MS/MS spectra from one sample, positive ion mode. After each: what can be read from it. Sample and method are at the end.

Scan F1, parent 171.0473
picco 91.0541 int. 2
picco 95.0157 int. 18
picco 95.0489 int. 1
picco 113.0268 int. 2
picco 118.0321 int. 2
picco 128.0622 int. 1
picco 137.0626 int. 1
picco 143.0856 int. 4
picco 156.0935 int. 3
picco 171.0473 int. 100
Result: Ion formula probably C8H11O2S+. Retention 598 s.
Peak formulas, by exact mass: m/z 171.0473 C8H11O2S+ (precursor); m/z 95.0489 C6H7O+ (loss of C2H4OS); m/z 95.0157 C2H7O2S+ (loss of C6H4); m/z 91.0541 C7H7+ (loss of CH4O2S)

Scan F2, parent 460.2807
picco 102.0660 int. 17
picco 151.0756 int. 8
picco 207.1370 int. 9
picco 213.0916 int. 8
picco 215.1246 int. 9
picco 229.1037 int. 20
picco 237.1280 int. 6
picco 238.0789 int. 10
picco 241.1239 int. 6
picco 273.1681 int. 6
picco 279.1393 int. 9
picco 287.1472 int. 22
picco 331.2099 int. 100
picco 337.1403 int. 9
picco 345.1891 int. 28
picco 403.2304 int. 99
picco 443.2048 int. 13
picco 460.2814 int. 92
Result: Small ions: 151.0756 C9H11O2+, 102.0660 C3H8N3O+. No formula scored well. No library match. Retention 676 s.

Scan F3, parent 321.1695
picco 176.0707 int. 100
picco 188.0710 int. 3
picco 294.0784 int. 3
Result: Composition C18H25O5+; not identified further. A better scan would help confirm this. Much of the strong signal is not assigned to this ion. Retention 677 s.

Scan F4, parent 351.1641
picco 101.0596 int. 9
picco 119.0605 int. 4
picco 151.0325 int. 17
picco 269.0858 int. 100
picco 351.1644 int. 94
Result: Ion formula probably C20H23N4S+. Retention 682 s.
Peak formulas, by exact mass: m/z 351.1644 C20H23N4S+ (precursor); m/z 269.0858 C14H13N4S+ (loss of C6H10); m/z 151.0325 C7H7N2S+

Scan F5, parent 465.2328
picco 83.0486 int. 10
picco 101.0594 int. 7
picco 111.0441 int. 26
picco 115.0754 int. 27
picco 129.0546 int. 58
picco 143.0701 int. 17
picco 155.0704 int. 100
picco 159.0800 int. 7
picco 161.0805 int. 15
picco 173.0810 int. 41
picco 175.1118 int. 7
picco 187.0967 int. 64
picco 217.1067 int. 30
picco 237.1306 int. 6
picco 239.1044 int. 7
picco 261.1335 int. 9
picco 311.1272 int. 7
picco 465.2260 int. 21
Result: Likely formula C21H36O11 ([M+H]+, ion C21H37O11+). Retention 691 s.
Peak formulas, by exact mass: m/z 261.1335 C12H21O6+; m/z 217.1067 C10H17O5+; m/z 187.0967 C9H15O4+; m/z 175.1118 C12H15O+; m/z 173.0810 C8H13O4+; m/z 161.0805 C7H13O4+; m/z 159.0800 C11H11O+; m/z 155.0704 C8H11O3+; m/z 143.0701 C7H11O3+; m/z 129.0546 C6H9O3+; m/z 115.0754 C6H11O2+; m/z 111.0441 C6H7O2+; m/z 101.0594 C5H9O2+; m/z 83.0486 C5H7O+

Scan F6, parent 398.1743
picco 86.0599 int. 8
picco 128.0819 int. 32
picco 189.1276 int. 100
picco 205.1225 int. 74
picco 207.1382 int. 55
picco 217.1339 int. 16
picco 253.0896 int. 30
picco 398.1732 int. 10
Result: Likely formula C18H27N3O5S ([M+H]+, ion C18H28N3O5S+). Retention 743 s.
Peak formulas, by exact mass: m/z 398.1732 C18H28N3O5S+ (precursor); m/z 253.0896 C13H17O3S+; m/z 217.1339 C13H17N2O+; m/z 207.1382 C13H19O2+; m/z 205.1225 C13H17O2+; m/z 189.1276 C13H17O+; m/z 128.0819 C5H10N3O+; m/z 86.0599 C4H8NO+

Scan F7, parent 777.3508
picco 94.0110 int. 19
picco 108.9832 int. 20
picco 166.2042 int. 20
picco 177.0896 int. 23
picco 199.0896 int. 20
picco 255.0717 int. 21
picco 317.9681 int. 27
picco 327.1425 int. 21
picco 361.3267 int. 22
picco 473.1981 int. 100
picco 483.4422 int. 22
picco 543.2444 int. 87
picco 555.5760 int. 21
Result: Likely formula C34H58O18 ([M+Na]+, ion C34H58NaO18+). This ion alone may not settle the call. Retention 761 s.
Peak formulas, by exact mass: m/z 543.2444 C26H39O12+; m/z 473.1981 C20H34NaO11+; m/z 327.1425 C14H24NaO7+; m/z 255.0717 C8H15O9+; m/z 177.0896 C9H14NaO2+

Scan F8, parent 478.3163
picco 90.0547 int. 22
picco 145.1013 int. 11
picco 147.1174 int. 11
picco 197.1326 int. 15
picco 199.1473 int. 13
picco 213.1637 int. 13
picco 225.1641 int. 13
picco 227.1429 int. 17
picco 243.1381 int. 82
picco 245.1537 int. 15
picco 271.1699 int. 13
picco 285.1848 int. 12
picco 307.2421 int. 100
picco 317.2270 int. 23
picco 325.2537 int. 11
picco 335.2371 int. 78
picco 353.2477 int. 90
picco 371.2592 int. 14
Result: Likely formula C27H43NO6 ([M+H]+, ion C27H44NO6+). Likely class: Steroids and steroid derivatives. Retention 768 s.
Candidates for C27H43NO6 [M+H]+, with the chance of each: CC(NC(=O)CCC(C)C1CCC2C3C(O)CC4CC(O)CCC4(C)C3CC(=O)C12C)C(=O)O (in silico), p=0.12; none of these, p=0.88
Peak formulas, by exact mass: m/z 371.2592 C24H35O3+; m/z 353.2477 C24H33O2+; m/z 335.2371 C24H31O+; m/z 325.2537 C23H33O+; m/z 317.2270 C24H29+; m/z 285.1848 C19H25O2+; m/z 271.1699 C18H23O2+; m/z 245.1537 C16H21O2+; m/z 243.1381 C16H19O2+; m/z 227.1429 C16H19O+; m/z 225.1641 C17H21+; m/z 213.1637 C16H21+; m/z 199.1473 C15H19+; m/z 197.1326 C15H17+; m/z 147.1174 C11H15+; m/z 145.1013 C11H13+; m/z 90.0547 C3H8NO2+

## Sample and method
Source given for the study: environmental samples
Mass spectrometer: Q Exactive
Preparation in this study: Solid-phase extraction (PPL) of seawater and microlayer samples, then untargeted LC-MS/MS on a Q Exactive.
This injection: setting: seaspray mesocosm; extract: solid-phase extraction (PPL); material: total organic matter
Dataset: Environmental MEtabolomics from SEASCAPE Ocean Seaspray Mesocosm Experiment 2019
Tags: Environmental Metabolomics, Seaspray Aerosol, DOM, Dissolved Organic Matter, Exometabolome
